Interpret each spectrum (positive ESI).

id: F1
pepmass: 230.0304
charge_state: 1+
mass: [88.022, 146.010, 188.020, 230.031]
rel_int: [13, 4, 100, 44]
assignment: ["C3H6NS+ loss of C6H6O2S", "C5H8NS2+ loss of C4H4O2", "C7H10NOS2+ loss of C2H2O", "C9H12NO2S2+ (precursor)"]
Result: Best ion formula, uncertain: C9H12NO2S2+. RT 277 s.
Structure candidates for C9H11NO2S2 [M+H]+, most likely first: CC(=O)C(C(C)=O)=C1SCC(=S)N1C (in silico): 0.13; none of these: 0.87

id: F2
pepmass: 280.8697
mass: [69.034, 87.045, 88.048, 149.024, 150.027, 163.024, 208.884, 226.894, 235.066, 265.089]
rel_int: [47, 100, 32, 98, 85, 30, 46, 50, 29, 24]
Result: Low-mass fragments fit 69.034 C4H5O+. Formula: undetermined. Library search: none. RT 311 s.

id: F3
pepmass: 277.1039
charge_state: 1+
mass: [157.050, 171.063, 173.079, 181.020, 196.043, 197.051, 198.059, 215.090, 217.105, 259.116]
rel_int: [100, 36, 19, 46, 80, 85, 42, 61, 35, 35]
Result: Formula: undetermined. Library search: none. RT 316 s.

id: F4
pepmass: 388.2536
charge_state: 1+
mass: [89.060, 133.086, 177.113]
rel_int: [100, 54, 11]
assignment: ["C4H9O2+ (*CCOCCO)", "C6H13O3+ (*CCOCCOCCO)", "C8H17O4+ (*CCOCCOCCOCCO)"]
Result: [M+NH4]+ of C16H34O9, probably Octaethylene glycol, OCCOCCOCCOCCOCCOCCOCCOCCO. Class: Organooxygen compounds. RT 354 s.
Structure candidates for C16H34O9 [M+NH4]+, most likely first: Octaethylene glycol, OCCOCCOCCOCCOCCOCCOCCOCCO: 0.86; none of these: 0.14

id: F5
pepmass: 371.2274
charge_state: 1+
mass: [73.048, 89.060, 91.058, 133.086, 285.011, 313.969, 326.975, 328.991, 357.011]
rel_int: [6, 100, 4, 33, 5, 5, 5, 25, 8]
assignment: [null, "C4H9O2+", null, "C6H13O3+", null, null, null, null, null]
Result: [M+H]+ of C16H34O9; probably Octaethylene glycol, OCCOCCOCCOCCOCCOCCOCCOCCO or a near isomer. Class: Organooxygen compounds. RT 365 s.
Structure candidates for C16H34O9 [M+H]+, most likely first: Octaethylene glycol, OCCOCCOCCOCCOCCOCCOCCOCCO: 0.38; none of these: 0.62

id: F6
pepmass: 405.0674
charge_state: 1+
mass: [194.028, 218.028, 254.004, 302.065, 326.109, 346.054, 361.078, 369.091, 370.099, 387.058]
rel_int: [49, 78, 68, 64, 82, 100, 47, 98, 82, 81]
assignment: ["C9H8NO2S+", "C11H8NO2S+ loss of C8H10ClNO2", null, null, null, null, "C18H18ClN2O2S+ loss of CO2", "C19H17N2O4S+ loss of HCl", null, "C19H16ClN2O3S+ loss of H2O"]
Result: Ion C19H18ClN2O4S+, likely [M+H]+ of C19H17ClN2O4S; structure open. RT 446 s.

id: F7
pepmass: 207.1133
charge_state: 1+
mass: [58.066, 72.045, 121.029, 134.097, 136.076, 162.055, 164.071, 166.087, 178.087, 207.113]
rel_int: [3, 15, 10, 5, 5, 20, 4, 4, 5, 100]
assignment: ["C3H8N+ loss of C8H7NO2", "C3H6NO+ loss of C8H9NO", "C7H5O2+ loss of C4H10N2", "C9H12N+ loss of C2H3NO2", "C8H10NO+ loss of C3H5NO", "C9H8NO2+ loss of C2H7N", "C9H10NO2+ loss of C2H5N", "C9H12NO2+ loss of C2H3N", "C10H12NO2+ loss of CH3N", "C11H15N2O2+ (precursor)"]
Result: Ion C11H15N2O2+, likely [M+H]+ of C11H14N2O2; structure open. RT 450 s.

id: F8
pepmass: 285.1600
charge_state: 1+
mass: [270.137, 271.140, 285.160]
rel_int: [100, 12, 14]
assignment: ["C16H18N2O2+•", null, "C17H21N2O2+ (precursor)"]
Result: Ion C17H21N2O2+, likely [M+H]+ of C17H20N2O2; structure open. RT 452 s.

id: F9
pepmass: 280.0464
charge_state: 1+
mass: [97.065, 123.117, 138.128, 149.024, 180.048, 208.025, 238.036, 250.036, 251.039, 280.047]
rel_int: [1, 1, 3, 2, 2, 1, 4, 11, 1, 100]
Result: Losses from the precursor: CH2O to 250.036, C2H2O to 238.036. Formula: undetermined. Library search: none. RT 455 s.

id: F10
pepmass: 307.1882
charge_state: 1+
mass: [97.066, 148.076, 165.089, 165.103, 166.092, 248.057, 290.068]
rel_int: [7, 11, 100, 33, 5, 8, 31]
assignment: ["C6H9O+", null, "C8H14NaO2+ loss of C8H14O2", null, null, null, null]
Result: Best ion formula, uncertain: C16H28NaO4+. RT 460 s.

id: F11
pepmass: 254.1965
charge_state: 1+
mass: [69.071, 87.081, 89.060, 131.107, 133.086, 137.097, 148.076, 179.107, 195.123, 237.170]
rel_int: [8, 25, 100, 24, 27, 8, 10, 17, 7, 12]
assignment: ["C5H9+ loss of C6H19NO5", "C5H11O+ loss of C6H17NO4", "C4H9O2+ loss of C7H19NO3", "C7H15O2+ loss of C4H13NO3", "C6H13O3+ loss of C5H15NO2", "C9H13O+ loss of C2H15NO4", null, null, "C8H19O5+ loss of C3H9N", "C11H25O5+ loss of NH3"]
Result: [M+NH4]+ of C11H24O5; a weak lead is 2-[2-[2-(2-propoxyethoxy)ethoxy]ethoxy]ethanol, CCCOCCOCCOCCOCCO or something close to it. Class: Organooxygen compounds. RT 469 s.
Structure candidates for C11H24O5 [M+NH4]+, most likely first: 2-[2-[2-(2-propoxyethoxy)ethoxy]ethoxy]ethanol, CCCOCCOCCOCCOCCO: 0.38; none of these: 0.62

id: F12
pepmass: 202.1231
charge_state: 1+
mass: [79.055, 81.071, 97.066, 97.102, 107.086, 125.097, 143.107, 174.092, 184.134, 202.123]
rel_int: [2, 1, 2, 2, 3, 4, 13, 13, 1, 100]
assignment: ["C6H7+ loss of C7H9NO", "C6H9+ loss of C7H7NO", "C6H9O+ loss of C7H7N", "C7H13+ loss of C6H3NO", "C8H11+ loss of C5H5NO", "C8H13O+ loss of C5H3N", null, "C11H12NO+ loss of C2H4", null, "C13H16NO+ (precursor)"]
Result: Best ion formula, uncertain: C13H16NO+. RT 483 s.

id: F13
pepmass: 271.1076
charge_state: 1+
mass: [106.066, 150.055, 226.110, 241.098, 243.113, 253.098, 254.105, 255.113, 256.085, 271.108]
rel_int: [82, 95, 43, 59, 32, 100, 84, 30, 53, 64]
assignment: ["C7H8N+ loss of C8H7NO3", "C8H8NO2+ loss of C7H7NO", null, null, "C14H15N2O2+ loss of CO", "C15H13N2O2+ loss of H2O", null, null, null, "C15H15N2O3+ (precursor)"]
Result: Best ion formula, uncertain: C15H15N2O3+. RT 505 s.

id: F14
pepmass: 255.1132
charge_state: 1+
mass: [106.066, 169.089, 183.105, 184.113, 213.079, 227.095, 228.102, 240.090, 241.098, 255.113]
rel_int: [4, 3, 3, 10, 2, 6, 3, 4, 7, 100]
assignment: ["C7H8N+ loss of C8H7NO2", "C12H11N+•", "C13H13N+•", "C13H14N+ loss of C2HNO2", "C13H11NO2+•", "C14H13NO2+•", null, null, null, "C15H15N2O2+ (precursor)"]
Result: Ion C15H15N2O2+, likely [M+H]+ of C15H14N2O2; structure open. RT 509 s.

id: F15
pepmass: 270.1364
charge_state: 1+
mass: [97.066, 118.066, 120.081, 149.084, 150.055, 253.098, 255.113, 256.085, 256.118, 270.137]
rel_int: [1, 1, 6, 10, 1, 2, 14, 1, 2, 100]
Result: Low-mass fragments fit 120.081 C8H10N+, 118.066 C8H8N+, 97.066 C6H9O+. Commonly read as 120.081 (phenylalanine immonium), though other structures fit. Formula: undetermined. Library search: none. RT 531 s.

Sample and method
Source given for the study: environmental samples
Run details: method: hydroxyl derivatization
Project: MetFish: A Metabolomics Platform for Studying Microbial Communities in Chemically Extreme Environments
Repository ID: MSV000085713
